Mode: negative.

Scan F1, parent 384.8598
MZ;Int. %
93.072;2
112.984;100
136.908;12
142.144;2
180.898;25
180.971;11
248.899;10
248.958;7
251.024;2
Reads as inorganic or metal-containing ion. (p = 0.80) The spectrum may be mixed. RT = 14.2 min CE 25.

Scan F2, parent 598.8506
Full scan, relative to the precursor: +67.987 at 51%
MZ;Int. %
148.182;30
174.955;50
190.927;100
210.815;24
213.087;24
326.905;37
Reads as inorganic or metal-containing ion. (p = 0.80). RT = 14.1 min CE 25.

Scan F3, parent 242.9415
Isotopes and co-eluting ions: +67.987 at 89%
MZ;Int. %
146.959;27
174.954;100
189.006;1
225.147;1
Reads as inorganic or metal-containing ion. This scan alone may not settle the call. (p = 0.78). RT = 14.1 min CE 25.

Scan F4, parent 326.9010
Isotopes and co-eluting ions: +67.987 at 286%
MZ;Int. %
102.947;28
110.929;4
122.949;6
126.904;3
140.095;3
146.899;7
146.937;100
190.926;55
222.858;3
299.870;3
Reads as inorganic or metal-containing ion. (p = 0.80). RT = 14.2 min CE 25.

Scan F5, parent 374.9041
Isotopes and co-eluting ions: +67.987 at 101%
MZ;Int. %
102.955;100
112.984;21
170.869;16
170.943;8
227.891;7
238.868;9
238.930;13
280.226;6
Reads as salt cluster ion (C5H5O10ClNa5-). This scan alone may not settle the call. (p = 0.95). RT = 14.1 min CE 25.

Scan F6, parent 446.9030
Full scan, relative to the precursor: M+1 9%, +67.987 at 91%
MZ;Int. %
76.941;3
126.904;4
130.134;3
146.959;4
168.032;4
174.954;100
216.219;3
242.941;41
Reads as inorganic or metal-containing ion. This scan alone may not settle the call. (p = 0.78). RT = 14.1 min CE 25.

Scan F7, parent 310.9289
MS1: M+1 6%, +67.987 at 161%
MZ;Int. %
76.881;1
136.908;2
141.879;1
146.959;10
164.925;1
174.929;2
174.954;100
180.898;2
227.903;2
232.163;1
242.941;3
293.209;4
Reads as inorganic or metal-containing ion. (p = 0.80). RT = 14.1 min CE 25.

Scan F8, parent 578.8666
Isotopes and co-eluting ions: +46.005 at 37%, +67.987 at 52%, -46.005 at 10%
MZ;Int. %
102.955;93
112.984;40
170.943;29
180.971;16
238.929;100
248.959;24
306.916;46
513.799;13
Reads as inorganic or metal-containing ion. (p = 0.80). RT = 14.1 min CE 25.

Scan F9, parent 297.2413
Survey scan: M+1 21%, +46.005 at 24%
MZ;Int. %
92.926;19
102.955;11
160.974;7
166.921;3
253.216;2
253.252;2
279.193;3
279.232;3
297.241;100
Reads as inorganic or metal-containing ion. (p = 0.80). RT = 14.1 min CE 25.

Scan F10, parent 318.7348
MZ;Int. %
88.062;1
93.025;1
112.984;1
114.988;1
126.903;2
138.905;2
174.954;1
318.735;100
Reads as inorganic or metal-containing ion. (p = 0.80). RT = 14.1 min CE 25.

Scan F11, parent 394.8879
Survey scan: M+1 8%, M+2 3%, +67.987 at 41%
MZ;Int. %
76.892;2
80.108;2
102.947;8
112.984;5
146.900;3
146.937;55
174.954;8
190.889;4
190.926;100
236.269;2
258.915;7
Reads as inorganic or metal-containing ion. (p = 0.80). RT = 14.1 min CE 25.

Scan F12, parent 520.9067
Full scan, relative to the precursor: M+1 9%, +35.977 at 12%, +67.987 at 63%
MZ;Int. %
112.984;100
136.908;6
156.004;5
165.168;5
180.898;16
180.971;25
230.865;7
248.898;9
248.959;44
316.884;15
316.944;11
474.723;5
Reads as inorganic or metal-containing ion. (p = 0.80). RT = 14.1 min CE 25.

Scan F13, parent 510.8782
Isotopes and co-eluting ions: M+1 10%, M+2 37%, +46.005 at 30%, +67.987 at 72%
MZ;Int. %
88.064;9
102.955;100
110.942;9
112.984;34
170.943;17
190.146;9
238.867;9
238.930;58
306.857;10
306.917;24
Reads as inorganic or metal-containing ion. (p = 0.80). RT = 14.1 min CE 25.

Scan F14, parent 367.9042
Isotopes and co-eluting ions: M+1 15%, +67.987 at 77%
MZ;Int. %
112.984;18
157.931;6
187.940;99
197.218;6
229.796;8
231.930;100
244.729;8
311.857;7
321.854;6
Reads as inorganic or metal-containing ion. (p = 0.80). RT = 14.1 min CE 25.

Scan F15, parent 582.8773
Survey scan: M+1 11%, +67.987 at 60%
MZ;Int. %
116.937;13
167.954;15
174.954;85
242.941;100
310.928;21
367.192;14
Reads as inorganic or metal-containing ion. (p = 0.80). RT = 14.2 min CE 25.

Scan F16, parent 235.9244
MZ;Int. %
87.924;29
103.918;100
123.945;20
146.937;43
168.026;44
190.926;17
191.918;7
Reads as inorganic or metal-containing ion. (p = 0.80). RT = 14.1 min CE 25.

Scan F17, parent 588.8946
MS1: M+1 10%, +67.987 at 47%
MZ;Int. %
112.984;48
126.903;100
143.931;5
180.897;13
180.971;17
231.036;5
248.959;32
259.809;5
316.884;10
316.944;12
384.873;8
Reads as inorganic or metal-containing ion. (p = 0.80). RT = 14.1 min CE 25.

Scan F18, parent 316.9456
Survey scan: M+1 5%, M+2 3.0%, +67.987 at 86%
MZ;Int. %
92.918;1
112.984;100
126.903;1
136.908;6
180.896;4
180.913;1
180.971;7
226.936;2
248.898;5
Reads as inorganic or metal-containing ion. (p = 0.80). RT = 14.1 min CE 25.

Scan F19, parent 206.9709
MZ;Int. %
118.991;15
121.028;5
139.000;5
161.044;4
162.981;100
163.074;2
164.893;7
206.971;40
Reads as inorganic or metal-containing ion. This scan alone may not settle the call. (p = 0.78). RT = 14.2 min CE 25.

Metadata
Organism or sample type: Mus musculus
Mass spectrometer: Thermo Q Exactive Plus Orbitrap
This injection: genotype: LBP overexpression knock-in (LBP KI/KI); time: 16 weeks; method: negative mode, reversed phase C18; material: liver; treatment: high-fat diet; chromatography: Reversed phase; ACQUITY UPLC CSH C18 (100 x 2.1mm,1.7um)
Dataset: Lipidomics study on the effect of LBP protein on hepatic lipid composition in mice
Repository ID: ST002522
